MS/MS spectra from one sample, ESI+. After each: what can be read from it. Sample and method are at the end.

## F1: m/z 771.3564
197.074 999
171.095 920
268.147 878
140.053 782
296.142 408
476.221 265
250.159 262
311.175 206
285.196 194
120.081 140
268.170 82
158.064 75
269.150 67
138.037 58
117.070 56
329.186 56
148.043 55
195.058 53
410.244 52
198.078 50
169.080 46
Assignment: Low-mass fragments fit 120.081 C8H10N+, 117.070 C9H9+. Eluted at 5.4 min.

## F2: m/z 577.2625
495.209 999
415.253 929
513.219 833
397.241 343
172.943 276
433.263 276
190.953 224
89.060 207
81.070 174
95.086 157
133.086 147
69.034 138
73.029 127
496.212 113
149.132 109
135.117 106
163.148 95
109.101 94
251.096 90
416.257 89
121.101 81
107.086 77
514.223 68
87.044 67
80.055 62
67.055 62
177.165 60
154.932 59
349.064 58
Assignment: Tentative composition C26H37N6O9+. This spectrum alone may not be enough to confirm it. Eluted at 5.4 min.

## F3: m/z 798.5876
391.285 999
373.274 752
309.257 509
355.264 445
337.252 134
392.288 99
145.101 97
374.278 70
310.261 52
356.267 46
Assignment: [2M+NH4]+ of C24H38O4; a weak lead is 12-Ketolithocholic acid, CC(CCC(=O)O)C1CCC2C3CCC4CC(O)CCC4(C)C3CC(=O)C12C or something close to it. Another ion of the same compound would help confirm this. (p = 0.64). Eluted at 5.4 min.
Annotated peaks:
  391.285: C24H39O4+
  373.274: C24H37O3+
  355.264: C24H35O2+
  337.252: C24H33O+
  309.257: C23H33+
  145.101: C11H13+

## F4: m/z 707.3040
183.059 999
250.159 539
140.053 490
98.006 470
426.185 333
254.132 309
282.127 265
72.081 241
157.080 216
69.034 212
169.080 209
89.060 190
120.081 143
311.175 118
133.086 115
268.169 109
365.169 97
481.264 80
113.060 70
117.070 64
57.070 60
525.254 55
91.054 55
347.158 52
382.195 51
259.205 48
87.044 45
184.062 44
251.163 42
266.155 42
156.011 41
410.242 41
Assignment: [M+H]+ of C36H46N6O5S2; a weak lead is CC(C)c1nc(CNC(=O)NC(C(=O)NC(Cc2ccccc2)CC(O)C(Cc2ccccc2)NC(=O)OCc2cncs2)C(C)C)cs1 or something close to it. Class: Carboxylic acids and derivatives. (p = 0.52). Eluted at 5.4 min.
Annotated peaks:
  525.254: C28H37N4O4S+ (C8H10N2OS lost)
  259.205: C18H27O+
  254.132: C12H20N3OS+
  183.059: C8H11N2OS+
  169.080: C8H13N2S+
  157.080: C7H13N2S+
  156.011: C6H6NO2S+
  140.053: C7H10NS+
  120.081: C8H10N+
  117.070: C9H9+
  113.060: C6H9O2+
  98.006: C4H4NS+
  91.054: C7H7+
  87.044: C4H7O2+
  72.081: C4H10N+
  69.034: C4H5O+
  57.070: C4H9+
Candidates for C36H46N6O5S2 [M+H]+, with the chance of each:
  CC(C)c1nc(CNC(=O)NC(C(=O)NC(Cc2ccccc2)CC(O)C(Cc2ccccc2)NC(=O)OCc2cncs2)C(C)C)cs1: 0.40
  CC(C)c1nc(CNC(=O)NC(C(=O)NC(Cc2ccccc2)C(O)CC(Cc2ccccc2)NC(=O)OCc2cncs2)C(C)C)cs1 (in silico): 0.04
  other: 0.56

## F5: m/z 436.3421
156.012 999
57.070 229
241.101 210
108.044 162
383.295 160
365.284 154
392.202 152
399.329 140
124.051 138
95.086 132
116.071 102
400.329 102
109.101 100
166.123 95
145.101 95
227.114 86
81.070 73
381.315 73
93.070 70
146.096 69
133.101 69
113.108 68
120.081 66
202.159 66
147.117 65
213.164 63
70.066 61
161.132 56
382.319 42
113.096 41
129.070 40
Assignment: Composition C26H46NO4+; not identified further. This scan alone may not settle the call. Much of the strong signal is not assigned to this ion. Eluted at 5.4 min.

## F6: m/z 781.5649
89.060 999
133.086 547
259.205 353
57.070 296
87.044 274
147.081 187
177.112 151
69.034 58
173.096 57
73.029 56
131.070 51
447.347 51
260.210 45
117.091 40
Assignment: Low-mass fragments fit 133.086 C6H13O3+, 131.070 C6H11O3+, 89.060 C4H9O2+, 87.044 C4H7O2+, 73.029 C3H5O2+, 69.034 C4H5O+, 57.070 C4H9+. Commonly read as 133.086 (polyethylene glycol unit), 89.060 (polyethylene glycol unit), though other structures fit. Eluted at 5.4 min.

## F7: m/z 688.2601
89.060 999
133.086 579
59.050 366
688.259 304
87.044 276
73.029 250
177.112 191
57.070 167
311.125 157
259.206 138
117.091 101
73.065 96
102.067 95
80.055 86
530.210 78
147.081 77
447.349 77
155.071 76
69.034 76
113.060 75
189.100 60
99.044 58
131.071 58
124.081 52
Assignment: Low-mass fragments fit 155.071 C8H11O3+, 133.086 C6H13O3+, 131.071 C6H11O3+, 117.091 C6H13O2+, 113.060 C6H9O2+, 99.044 C5H7O2+, 89.060 C4H9O2+, 87.044 C4H7O2+, 73.065 C4H9O+, 73.029 C3H5O2+, 69.034 C4H5O+, 59.050 C3H7O+, 57.070 C4H9+. Commonly read as 133.086 (polyethylene glycol unit), 89.060 (polyethylene glycol unit), though other structures fit. Eluted at 5.5 min.

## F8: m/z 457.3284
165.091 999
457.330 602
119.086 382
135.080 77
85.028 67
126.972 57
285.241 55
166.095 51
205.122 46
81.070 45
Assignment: Composition C29H45O4+; not identified further. This scan alone may not settle the call. (p = 0.90). Eluted at 5.5 min.
Annotated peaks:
  457.330: precursor
  285.241: C17H33O3+ (C12H12O lost)
  205.122: C13H17O2+
  165.091: C10H13O2+
  135.080: C9H11O+
  119.086: C9H11+
  85.028: C4H5O2+
  81.070: C6H9+
Candidates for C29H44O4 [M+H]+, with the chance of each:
  CC(=CCCC(C)=CCCC1(C)CCc2c(C)c(O)c(C)c(C)c2O1)CCC=C(CO)CO: 0.12
  CC(=CCCC1(C)CCc2c(C)c(O)c(C)c(C)c2O1)CCC=C(C)CCCC(C)C(=O)O (in silico): 0.04
  other: 0.84

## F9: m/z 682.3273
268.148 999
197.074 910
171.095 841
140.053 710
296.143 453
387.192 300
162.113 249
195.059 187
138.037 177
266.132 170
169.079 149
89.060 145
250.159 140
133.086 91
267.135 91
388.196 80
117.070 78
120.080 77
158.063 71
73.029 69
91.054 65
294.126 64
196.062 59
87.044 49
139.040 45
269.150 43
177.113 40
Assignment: Likely formula C35H47N5O7S ([M+H]+, ion C35H48N5O7S+). (p = 0.90). Eluted at 5.5 min.
Annotated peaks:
  294.126: C14H20N3O2S+
  268.148: C13H22N3OS+
  267.135: C13H19N2O4+
  266.132: C13H20N3OS+
  197.074: C9H13N2OS+
  195.059: C9H11N2OS+
  171.095: C8H15N2S+
  169.079: C8H13N2S+
  162.113: C7H16NO3+
  158.063: C7H12NOS+
  140.053: C7H10NS+
  138.037: C7H8NS+
  120.080: C8H10N+
  117.070: C9H9+
  91.054: C7H7+
  87.044: C4H7O2+
  73.029: C3H5O2+
Candidates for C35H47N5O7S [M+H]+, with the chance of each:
  CC(C)c1nc(CN(C)C(=O)NC(C(=O)NC(Cc2ccccc2)CC(O)C(Cc2ccccc2)NC(=O)OCC(=O)O)C(C)C)cs1 (in silico): 0.19
  CC(C)c1nc(CN(C)C(=O)NC(C(=O)NC(Cc2ccccc2)C(O)CC(Cc2ccccc2)NC(=O)OCC(=O)O)C(C)C)cs1 (in silico): 0.04
  other: 0.77

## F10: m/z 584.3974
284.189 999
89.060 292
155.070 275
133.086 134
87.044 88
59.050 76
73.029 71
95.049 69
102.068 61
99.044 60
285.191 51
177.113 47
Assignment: Low-mass fragments fit 155.070 C8H11O3+, 133.086 C6H13O3+, 99.044 C5H7O2+, 95.049 C6H7O+, 89.060 C4H9O2+, 87.044 C4H7O2+, 73.029 C3H5O2+, 59.050 C3H7O+. Commonly read as 89.060 (polyethylene glycol unit), though other structures fit. Eluted at 5.5 min.

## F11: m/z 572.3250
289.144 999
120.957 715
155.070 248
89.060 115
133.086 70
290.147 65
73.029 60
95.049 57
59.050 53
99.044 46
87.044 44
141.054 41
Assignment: Low-mass fragments fit 155.070 C8H11O3+, 133.086 C6H13O3+, 95.049 C6H7O+, 89.060 C4H9O2+, 73.029 C3H5O2+, 59.050 C3H7O+. Eluted at 5.6 min.

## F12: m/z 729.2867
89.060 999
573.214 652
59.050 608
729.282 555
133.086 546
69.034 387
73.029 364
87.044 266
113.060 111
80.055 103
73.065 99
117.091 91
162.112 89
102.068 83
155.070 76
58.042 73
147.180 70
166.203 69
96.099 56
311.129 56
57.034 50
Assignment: Low-mass fragments fit 133.086 C6H13O3+, 117.091 C6H13O2+, 113.060 C6H9O2+, 89.060 C4H9O2+, 87.044 C4H7O2+, 73.065 C4H9O+, 73.029 C3H5O2+, 69.034 C4H5O+, 59.050 C3H7O+, 57.034 C3H5O+. Commonly read as 133.086 (polyethylene glycol unit), 89.060 (polyethylene glycol unit), though other structures fit. Candidate ion formulas, none certain: C36H45N2O14+, score 0.12. Eluted at 5.6 min.

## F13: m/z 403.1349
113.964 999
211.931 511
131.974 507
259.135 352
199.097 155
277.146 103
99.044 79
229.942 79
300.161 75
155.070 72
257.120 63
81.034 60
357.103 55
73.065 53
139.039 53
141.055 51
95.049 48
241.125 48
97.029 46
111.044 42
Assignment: Likely iron adduct ion: FeC16H31N2O4S+. (p = 0.83). Eluted at 5.6 min.

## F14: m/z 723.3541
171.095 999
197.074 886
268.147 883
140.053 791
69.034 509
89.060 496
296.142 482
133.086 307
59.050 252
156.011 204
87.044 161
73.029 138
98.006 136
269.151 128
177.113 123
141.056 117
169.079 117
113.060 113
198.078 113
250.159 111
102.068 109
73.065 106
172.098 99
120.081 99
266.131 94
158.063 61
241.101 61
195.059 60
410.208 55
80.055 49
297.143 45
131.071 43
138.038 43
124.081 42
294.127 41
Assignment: Tentative composition C37H51N6O7S+. Another ion of the same compound would help confirm this. (p = 0.79). Eluted at 5.6 min.
Annotated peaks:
  268.147: C13H22N3OS+
  266.131: C13H20N3OS+
  197.074: C9H13N2OS+
  195.059: C9H11N2OS+
  171.095: C8H15N2S+
  169.079: C8H13N2S+
  158.063: C7H12NOS+
  156.011: C6H6NO2S+
  140.053: C7H10NS+
  138.038: C7H8NS+
  131.071: C6H11O3+
  120.081: C8H10N+
  113.060: C6H9O2+
  98.006: C4H4NS+
  87.044: C4H7O2+
  73.065: C4H9O+
  73.029: C3H5O2+
  69.034: C4H5O+
  59.050: C3H7O+

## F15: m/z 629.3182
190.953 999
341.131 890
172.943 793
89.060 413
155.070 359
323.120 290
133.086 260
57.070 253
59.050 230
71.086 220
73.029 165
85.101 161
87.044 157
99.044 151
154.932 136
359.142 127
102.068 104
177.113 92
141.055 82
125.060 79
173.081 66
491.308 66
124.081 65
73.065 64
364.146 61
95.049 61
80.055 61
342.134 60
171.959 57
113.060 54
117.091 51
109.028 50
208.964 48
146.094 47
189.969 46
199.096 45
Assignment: Low-mass fragments fit 155.070 C8H11O3+, 141.055 C7H9O3+, 133.086 C6H13O3+, 125.060 C7H9O2+, 113.060 C6H9O2+, 99.044 C5H7O2+, 95.049 C6H7O+, 89.060 C4H9O2+, 87.044 C4H7O2+, 85.101 C6H13+, 73.065 C4H9O+, 73.029 C3H5O2+, 71.086 C5H11+, 59.050 C3H7O+, 57.070 C4H9+. Commonly read as 133.086 (polyethylene glycol unit), 89.060 (polyethylene glycol unit), though other structures fit. Eluted at 5.6 min.

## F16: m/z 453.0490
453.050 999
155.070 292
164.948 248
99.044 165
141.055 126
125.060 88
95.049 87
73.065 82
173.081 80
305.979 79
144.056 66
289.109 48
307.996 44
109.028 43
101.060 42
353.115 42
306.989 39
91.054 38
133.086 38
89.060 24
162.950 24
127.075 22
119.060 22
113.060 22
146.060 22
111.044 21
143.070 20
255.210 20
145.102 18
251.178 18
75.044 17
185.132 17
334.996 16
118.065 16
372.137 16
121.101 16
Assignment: Low-mass fragments fit 155.070 C8H11O3+, 145.102 C11H13+, 143.070 C7H11O3+, 141.055 C7H9O3+, 127.075 C7H11O2+, 125.060 C7H9O2+, 121.101 C9H13+, 119.060 C7H7N2+, 118.065 C8H8N+, 113.060 C6H9O2+, 111.044 C6H7O2+, 109.028 C6H5O2+, 101.060 C5H9O2+, 99.044 C5H7O2+, 95.049 C6H7O+, 91.054 C7H7+, 89.060 C4H9O2+, 75.044 C3H7O2+, 73.065 C4H9O+. Eluted at 5.6 min.

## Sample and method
Sample origin: Homo sapiens
Instrument: Q Exactive
Method: C18 RP UHPLC positive, Q Exactive
Treatment: stored in buffer
Material: stool
Dataset: Neurogerm Core buffer-stored samples.
